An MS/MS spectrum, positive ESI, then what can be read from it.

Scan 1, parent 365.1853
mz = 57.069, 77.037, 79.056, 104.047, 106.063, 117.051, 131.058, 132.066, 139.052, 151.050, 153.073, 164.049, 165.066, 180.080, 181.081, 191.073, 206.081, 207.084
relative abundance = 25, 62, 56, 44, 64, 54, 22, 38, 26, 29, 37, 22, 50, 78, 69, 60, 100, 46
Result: Best ion formula, uncertain: C22H25N2O3+. tR 1.7 min.
Ranked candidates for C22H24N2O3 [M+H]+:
  tribuzone, CC(C)(C)C(=O)CCC1C(=O)N(c2ccccc2)N(c2ccccc2)C1=O 0.32
  COC(=O)C1(N=C(c2ccccc2)c2ccccc2)CC(C(C)(C)C)=NO1 0.04
  COC(=O)C(=CC(=O)C(C)(C)C)NN=C(c1ccccc1)c1ccccc1 0.03
  not listed 0.61
Annotated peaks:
  57.069: C4H9+
  77.037: C6H5+
  106.063: C7H8N+
  132.066: C5H10NO3+
  139.052: C11H7+
  151.050: C7H7N2O2+
  165.066: C8H9N2O2+
  180.080: C13H10N+
  206.081: C11H12NO3+

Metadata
Source: Antarctic bacteria
Mass spectrometer: Agilent QTOF
This injection: medium: ISP4; treatment: lipopolysaccharide (LPS)
Study: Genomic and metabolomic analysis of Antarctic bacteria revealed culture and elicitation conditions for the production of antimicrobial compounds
Keywords: Metabolome, Antarctic, Bacteria
